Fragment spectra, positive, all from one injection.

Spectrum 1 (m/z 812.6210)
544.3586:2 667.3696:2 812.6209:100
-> A weak lead: HexCer 38:0;O4, C44H87NO10, [M+Na]+. A better scan would help confirm this. Retention 11.6 min.

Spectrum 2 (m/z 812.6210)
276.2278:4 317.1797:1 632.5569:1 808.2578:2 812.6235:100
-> A weak lead: HexCer 38:0;O4, C44H87NO10, [M+Na]+. A better scan would help confirm this. Retention 11.6 min.
Fragment ions: 276.2278 C16H31NNaO+ | 632.5569 C38H75NNaO4+ | 812.6235 precursor

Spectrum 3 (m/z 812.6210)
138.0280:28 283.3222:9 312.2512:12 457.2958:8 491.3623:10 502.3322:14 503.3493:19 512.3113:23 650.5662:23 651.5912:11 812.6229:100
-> A weak lead: HexCer 38:0;O4, C44H87NO10, [M+Na]+. Retention 11.6 min.
Fragment ions: 502.3322 C24H49NNaO8+ | 650.5662 C38H77NNaO5+ | 651.5912 C41H79O5+ | 812.6229 precursor

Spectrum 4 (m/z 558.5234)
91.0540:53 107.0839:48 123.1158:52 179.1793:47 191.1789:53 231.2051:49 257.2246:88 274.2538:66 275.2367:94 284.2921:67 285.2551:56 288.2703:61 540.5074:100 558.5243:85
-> Best ion formula, uncertain: C37H68NO2+. A better scan would help confirm this. Retention 11.7 min.
Fragment ions: 91.0540 C7H7+ | 123.1158 C9H15+ | 179.1793 C13H23+ | 191.1789 C14H23+ | 257.2246 C19H29+ | 275.2367 C19H31O+ | 284.2921 C18H38NO+ | 285.2551 C21H33+ | 558.5243 precursor

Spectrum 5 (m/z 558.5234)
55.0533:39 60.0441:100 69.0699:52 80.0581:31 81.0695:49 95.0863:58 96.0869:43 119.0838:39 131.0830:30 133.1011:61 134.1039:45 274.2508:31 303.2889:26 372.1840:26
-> Best ion formula, uncertain: C37H68NO2+. A better scan would help confirm this. Retention 11.7 min.

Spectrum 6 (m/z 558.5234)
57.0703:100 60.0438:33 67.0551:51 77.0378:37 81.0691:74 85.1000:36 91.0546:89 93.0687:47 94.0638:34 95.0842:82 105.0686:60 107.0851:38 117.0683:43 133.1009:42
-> Best ion formula, uncertain: C37H68NO2+. A better scan would help confirm this. Retention 11.7 min.
Fragment ions: 57.0703 C4H9+ | 60.0438 C2H6NO+ | 77.0378 C6H5+ | 81.0691 C6H9+ | 85.1000 C6H13+ | 91.0546 C7H7+ | 93.0687 C7H9+ | 94.0638 C6H8N+ | 95.0842 C7H11+ | 105.0686 C8H9+ | 107.0851 C8H11+ | 133.1009 C10H13+
Chance of each structure: CCCCCCCCCCCCCCCCCC(=O)NC(C)(CO)CCc1ccc(CCCCCCCC)cc1 as [M+H]+ (in silico) (0.04) | CCCCCCCCCC(=O)OC1CCC2(C)C(=CCC3C2CCC2(C)C(C(C)CCCC(C)C)CCC32)C1 as [M+NH4]+ (0.03) | CC(C)CCCC(C)C1CCC2C3CC=C4CC(OCCCCCCCCCC=O)CCC4(C)C3CCC12C as [M+NH4]+ (0.03) | none of these (0.90)

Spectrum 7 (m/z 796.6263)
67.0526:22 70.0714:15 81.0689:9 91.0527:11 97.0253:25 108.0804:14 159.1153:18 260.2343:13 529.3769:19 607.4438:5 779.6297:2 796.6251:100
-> Low-mass fragments fit 159.1153 C12H15+, 108.0804 C7H10N+, 81.0689 C6H9+. Retention 11.7 min.

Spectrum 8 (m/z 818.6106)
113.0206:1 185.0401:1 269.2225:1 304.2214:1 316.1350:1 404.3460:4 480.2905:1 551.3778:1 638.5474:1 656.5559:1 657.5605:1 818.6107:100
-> A weak lead: HexCer 40:3;O3, C46H85NO9, [M+Na]+. Retention 11.7 min.
Fragment ions: 113.0206 C3H6NaO3+ | 316.1350 C12H23NNaO7+ | 404.3460 C24H47NNaO2+ | 480.2905 C24H43NNaO7+ | 638.5474 C40H73NNaO3+ | 656.5559 C40H75NNaO4+ | 657.5605 C39H77O7+ | 818.6107 precursor

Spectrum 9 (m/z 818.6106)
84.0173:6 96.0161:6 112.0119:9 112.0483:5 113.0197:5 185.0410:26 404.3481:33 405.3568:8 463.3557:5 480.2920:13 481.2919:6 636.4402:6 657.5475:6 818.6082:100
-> Not annotated. Retention 11.7 min.

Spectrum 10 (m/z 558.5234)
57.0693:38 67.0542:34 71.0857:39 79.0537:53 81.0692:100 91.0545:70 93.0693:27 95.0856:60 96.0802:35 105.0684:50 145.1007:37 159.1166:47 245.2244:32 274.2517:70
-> Best ion formula, uncertain: C37H68NO2+. A better scan would help confirm this. Retention 11.7 min.
Fragment ions: 57.0693 C4H9+ | 67.0542 C5H7+ | 71.0857 C5H11+ | 79.0537 C6H7+ | 81.0692 C6H9+ | 91.0545 C7H7+ | 93.0693 C7H9+ | 95.0856 C7H11+ | 96.0802 C6H10N+ | 145.1007 C11H13+ | 159.1166 C12H15+ | 245.2244 C18H29+ | 274.2517 C19H32N+

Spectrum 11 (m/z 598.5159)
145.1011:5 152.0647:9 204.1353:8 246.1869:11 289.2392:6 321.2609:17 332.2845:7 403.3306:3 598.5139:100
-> Best ion formula, uncertain: C37H69NNaO3+. Another ion of the same compound would help confirm this. Retention 11.7 min.
Fragment ions: 145.1011 C11H13+ | 204.1353 C11H19NNaO+ | 289.2392 C19H31NO+• | 598.5139 precursor

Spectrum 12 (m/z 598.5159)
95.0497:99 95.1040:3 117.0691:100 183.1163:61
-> Best ion formula, uncertain: C37H69NNaO3+. Another ion of the same compound would help confirm this. Retention 11.7 min.
Fragment ions: 95.0497 C6H7O+ | 117.0691 C9H9+ | 183.1163 C14H15+

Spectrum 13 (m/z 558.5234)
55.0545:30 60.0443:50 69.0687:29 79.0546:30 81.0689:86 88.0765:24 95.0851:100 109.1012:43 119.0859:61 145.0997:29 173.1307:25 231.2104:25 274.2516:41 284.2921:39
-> Best ion formula, uncertain: C37H68NO2+. A better scan would help confirm this. Retention 11.7 min.
Fragment ions: 55.0545 C4H7+ | 60.0443 C2H6NO+ | 69.0687 C5H9+ | 79.0546 C6H7+ | 81.0689 C6H9+ | 95.0851 C7H11+ | 109.1012 C8H13+ | 119.0859 C9H11+ | 145.0997 C11H13+ | 231.2104 C17H27+ | 274.2516 C19H32N+ | 284.2921 C18H38NO+

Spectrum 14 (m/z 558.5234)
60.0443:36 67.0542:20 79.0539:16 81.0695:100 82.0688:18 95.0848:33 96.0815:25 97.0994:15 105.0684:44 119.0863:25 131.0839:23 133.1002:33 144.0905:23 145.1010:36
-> Best ion formula, uncertain: C37H68NO2+. A better scan would help confirm this. Retention 11.7 min.
Fragment ions: 60.0443 C2H6NO+ | 67.0542 C5H7+ | 79.0539 C6H7+ | 81.0695 C6H9+ | 95.0848 C7H11+ | 133.1002 C10H13+ | 145.1010 C11H13+

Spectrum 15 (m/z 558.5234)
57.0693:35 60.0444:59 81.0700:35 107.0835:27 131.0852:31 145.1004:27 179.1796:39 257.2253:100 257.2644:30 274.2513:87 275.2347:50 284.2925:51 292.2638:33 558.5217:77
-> A weak lead: Cer 37:3;O2, C37H69NO3, [M+H-H2O]+. Retention 11.7 min.
Fragment ions: 57.0693 C4H9+ | 60.0444 C2H6NO+ | 81.0700 C6H9+ | 131.0852 C10H11+ | 145.1004 C11H13+ | 179.1796 C13H23+ | 257.2253 C19H29+ | 274.2513 C19H32N+ | 275.2347 C19H31O+ | 284.2925 C18H38NO+ | 292.2638 C19H34NO+ | 558.5217 precursor

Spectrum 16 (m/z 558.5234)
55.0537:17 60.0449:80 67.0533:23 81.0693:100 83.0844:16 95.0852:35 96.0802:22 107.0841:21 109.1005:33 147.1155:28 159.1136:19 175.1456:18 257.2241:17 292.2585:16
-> Best ion formula, uncertain: C37H68NO2+. A better scan would help confirm this. Retention 11.7 min.
Fragment ions: 55.0537 C4H7+ | 60.0449 C2H6NO+ | 67.0533 C5H7+ | 81.0693 C6H9+ | 83.0844 C6H11+ | 95.0852 C7H11+ | 96.0802 C6H10N+ | 109.1005 C8H13+ | 147.1155 C11H15+ | 257.2241 C19H29+

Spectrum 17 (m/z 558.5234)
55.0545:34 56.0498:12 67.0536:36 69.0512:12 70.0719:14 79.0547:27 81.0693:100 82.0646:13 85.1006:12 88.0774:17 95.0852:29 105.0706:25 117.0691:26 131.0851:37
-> Best ion formula, uncertain: C37H68NO2+. A better scan would help confirm this. Retention 11.7 min.
Fragment ions: 55.0545 C4H7+ | 56.0498 C3H6N+ | 67.0536 C5H7+ | 79.0547 C6H7+ | 81.0693 C6H9+ | 82.0646 C5H8N+ | 85.1006 C6H13+ | 95.0852 C7H11+ | 117.0691 C9H9+ | 131.0851 C10H11+

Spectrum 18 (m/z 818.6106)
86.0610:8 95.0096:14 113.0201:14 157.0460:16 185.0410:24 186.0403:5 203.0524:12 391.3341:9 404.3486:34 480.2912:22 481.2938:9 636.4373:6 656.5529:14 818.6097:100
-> A weak lead: HexCer 40:3;O3, C46H85NO9, [M+Na]+. Retention 11.7 min.
Fragment ions: 95.0096 C3H4NaO2+ | 113.0201 C3H6NaO3+ | 157.0460 C5H10NaO4+ | 185.0410 C6H10NaO5+ | 203.0524 C6H12NaO6+ | 656.5529 C40H75NNaO4+ | 818.6097 precursor

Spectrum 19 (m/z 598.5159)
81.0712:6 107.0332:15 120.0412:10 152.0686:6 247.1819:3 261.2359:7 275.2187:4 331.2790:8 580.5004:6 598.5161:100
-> Best ion formula, uncertain: C37H69NNaO3+. Another ion of the same compound would help confirm this. Retention 11.7 min.

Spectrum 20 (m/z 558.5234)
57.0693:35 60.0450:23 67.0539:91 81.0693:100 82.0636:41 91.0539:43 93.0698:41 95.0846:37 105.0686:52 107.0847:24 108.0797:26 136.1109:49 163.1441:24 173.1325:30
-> Best ion formula, uncertain: C37H68NO2+. A better scan would help confirm this. Retention 11.7 min.
Fragment ions: 57.0693 C4H9+ | 60.0450 C2H6NO+ | 67.0539 C5H7+ | 81.0693 C6H9+ | 91.0539 C7H7+ | 93.0698 C7H9+ | 95.0846 C7H11+ | 105.0686 C8H9+ | 107.0847 C8H11+ | 108.0797 C7H10N+ | 136.1109 C9H14N+ | 173.1325 C13H17+

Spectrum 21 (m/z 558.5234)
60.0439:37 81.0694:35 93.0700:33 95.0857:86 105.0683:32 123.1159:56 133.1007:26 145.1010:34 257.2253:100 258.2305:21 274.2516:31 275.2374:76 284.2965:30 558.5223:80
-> Best ion formula, uncertain: C37H68NO2+. A better scan would help confirm this. Retention 11.8 min.
Fragment ions: 60.0439 C2H6NO+ | 81.0694 C6H9+ | 93.0700 C7H9+ | 95.0857 C7H11+ | 123.1159 C9H15+ | 133.1007 C10H13+ | 145.1010 C11H13+ | 257.2253 C19H29+ | 274.2516 C19H32N+ | 275.2374 C19H31O+ | 558.5223 precursor

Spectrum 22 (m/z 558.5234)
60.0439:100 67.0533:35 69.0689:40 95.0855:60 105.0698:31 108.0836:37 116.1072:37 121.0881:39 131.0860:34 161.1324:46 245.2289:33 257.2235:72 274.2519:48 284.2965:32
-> Best ion formula, uncertain: C37H68NO2+. A better scan would help confirm this. Retention 11.8 min.
Fragment ions: 60.0439 C2H6NO+ | 67.0533 C5H7+ | 69.0689 C5H9+ | 95.0855 C7H11+ | 105.0698 C8H9+ | 116.1072 C6H14NO+ | 121.0881 C8H11N+• | 131.0860 C10H11+ | 161.1324 C12H17+ | 274.2519 C19H32N+

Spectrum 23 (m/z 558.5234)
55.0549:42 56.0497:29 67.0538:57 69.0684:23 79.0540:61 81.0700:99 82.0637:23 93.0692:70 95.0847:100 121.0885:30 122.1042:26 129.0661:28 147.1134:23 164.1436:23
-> Best ion formula, uncertain: C37H68NO2+. A better scan would help confirm this. Retention 11.8 min.
Fragment ions: 55.0549 C4H7+ | 56.0497 C3H6N+ | 67.0538 C5H7+ | 79.0540 C6H7+ | 81.0700 C6H9+ | 93.0692 C7H9+ | 95.0847 C7H11+ | 121.0885 C8H11N+• | 164.1436 C11H18N+

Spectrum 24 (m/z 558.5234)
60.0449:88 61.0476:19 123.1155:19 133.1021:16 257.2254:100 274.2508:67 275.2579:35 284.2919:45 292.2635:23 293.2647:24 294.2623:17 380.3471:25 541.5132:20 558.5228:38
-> Best ion formula, uncertain: C37H68NO2+. Retention 11.8 min.
Fragment ions: 60.0449 C2H6NO+ | 123.1155 C9H15+ | 257.2254 C19H29+ | 274.2508 C19H32N+ | 292.2635 C19H34NO+ | 558.5228 precursor

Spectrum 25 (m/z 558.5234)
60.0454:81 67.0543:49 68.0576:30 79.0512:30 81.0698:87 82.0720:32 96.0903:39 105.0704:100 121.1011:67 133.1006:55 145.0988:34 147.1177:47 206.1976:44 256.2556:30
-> Best ion formula, uncertain: C37H68NO2+. A better scan would help confirm this. Retention 11.8 min.

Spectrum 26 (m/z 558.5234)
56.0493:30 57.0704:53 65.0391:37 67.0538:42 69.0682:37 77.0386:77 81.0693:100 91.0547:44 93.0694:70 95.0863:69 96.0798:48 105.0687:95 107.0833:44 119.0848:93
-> Best ion formula, uncertain: C37H68NO2+. A better scan would help confirm this. Retention 11.8 min.
Fragment ions: 56.0493 C3H6N+ | 57.0704 C4H9+ | 65.0391 C5H5+ | 67.0538 C5H7+ | 77.0386 C6H5+ | 81.0693 C6H9+ | 91.0547 C7H7+ | 93.0694 C7H9+ | 96.0798 C6H10N+ | 105.0687 C8H9+ | 119.0848 C9H11+

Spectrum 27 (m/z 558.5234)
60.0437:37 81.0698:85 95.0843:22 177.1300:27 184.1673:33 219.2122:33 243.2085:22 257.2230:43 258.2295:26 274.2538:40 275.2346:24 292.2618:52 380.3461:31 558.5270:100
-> Low-mass fragments fit 95.0843 C7H11+, 81.0698 C6H9+, 60.0437 C2H6NO+. Retention 11.8 min.

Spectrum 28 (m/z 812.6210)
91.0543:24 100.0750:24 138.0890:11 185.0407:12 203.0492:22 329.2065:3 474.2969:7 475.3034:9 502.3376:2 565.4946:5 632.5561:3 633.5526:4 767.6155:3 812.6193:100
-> Losses from the precursor: C6H12O6 to 632.5561. Low-mass fragments fit 91.0543 C7H7+. Often a marker: 91.0543 (benzyl or tropylium); isomers are possible. Retention 11.8 min.

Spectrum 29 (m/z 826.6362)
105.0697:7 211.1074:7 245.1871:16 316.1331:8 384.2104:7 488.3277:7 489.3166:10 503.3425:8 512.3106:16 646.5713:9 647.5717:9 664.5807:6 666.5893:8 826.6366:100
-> Losses from the precursor: C6H10O5 to 664.5807, C6H12O6 to 646.5713. Low-mass fragments fit 105.0697 C8H9+. Retention 11.8 min.

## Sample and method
Sample origin: Tunicata
Mass spectrometer: 6545 Q-TOF LC/MS
Preparation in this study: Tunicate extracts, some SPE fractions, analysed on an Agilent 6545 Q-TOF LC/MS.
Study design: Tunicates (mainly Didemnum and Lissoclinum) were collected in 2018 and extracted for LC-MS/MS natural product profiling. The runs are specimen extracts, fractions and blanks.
Method: Agilent 6545 Q-TOF LC/MS
Material: tunicate
Dataset: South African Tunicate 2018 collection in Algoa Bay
